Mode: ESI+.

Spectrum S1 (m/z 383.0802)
strong (>30%): 145.0068 [C4H5N2O2S+] 337.0739 355.0853 [C17H15N4O3S+ (CO lost)]
medium (5-30%): 95.0856 107.0492 [C7H7O+] 107.0858 109.1014 125.0963 131.0861 [C10H11+] 159.1176 170.9862 [C5H3N2O3S+] 189.1115 247.0278 [C10H7N4O2S+ (C8H8O2 lost)] 280.2257 319.0642 [C17H11N4OS+ (CH2O2 + H2O lost)] 347.1895 373.0976 383.0803 [C18H15N4O4S+ precursor]
Annotation: Ion formula probably C18H15N4O4S+. It comes off at 4.3 min.

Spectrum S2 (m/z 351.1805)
strong (>30%): 219.1384 [C14H19O2+ (C5H8O4 lost)]
medium (5-30%): 81.0702 [C6H9+] 87.0443 [C4H7O2+] 95.0856 [C7H11+] 109.1014 [C8H13+] 119.0854 [C9H11+] 121.1016 [C9H13+] 157.1014 [C12H13+ (C7H14O6 lost)] 159.0437 [C10H7O2+ (C9H20O4 lost)] 159.1174 [C12H15+ (C7H12O6 lost)] 203.0708 [C12H11O3+ (C7H16O3 lost)] 221.0811 [C12H13O4+ (C7H14O2 lost)] 245.0804 269.1912 287.1998 305.2138 333.2183 351.1760
Annotation: Ion formula probably C19H27O6+. It comes off at 4.5 min.

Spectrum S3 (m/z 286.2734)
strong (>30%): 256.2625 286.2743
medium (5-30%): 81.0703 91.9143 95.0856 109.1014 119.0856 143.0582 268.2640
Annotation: Composition C17H36NO2+; not identified further. It comes off at 5.8 min.

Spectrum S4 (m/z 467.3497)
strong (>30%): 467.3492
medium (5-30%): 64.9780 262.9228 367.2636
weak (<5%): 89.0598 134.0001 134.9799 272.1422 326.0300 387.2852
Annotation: Ranked ion formulas (unconfirmed): C31H47O3+ 0.09. Low-mass fragments fit 89.0598 C4H9O2+. It comes off at 7.1 min.

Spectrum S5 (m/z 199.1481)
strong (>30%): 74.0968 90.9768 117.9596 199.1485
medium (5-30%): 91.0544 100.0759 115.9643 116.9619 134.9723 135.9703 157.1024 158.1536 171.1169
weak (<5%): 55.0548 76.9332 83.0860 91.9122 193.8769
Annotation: Ion formula probably C15H19+. Possibly formed in the source. Some main peaks are unassigned, so the spectrum may be mixed. It comes off at 7.1 min.

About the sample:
Source: Rattus norvegicus
Instrument: Q Exactive
Preparation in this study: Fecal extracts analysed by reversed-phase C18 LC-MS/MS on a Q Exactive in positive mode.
Sample: setting: chronic disruption of rhythms; material: feces; treatment: control diet
Data set: ONR Primary - Rat - fecal
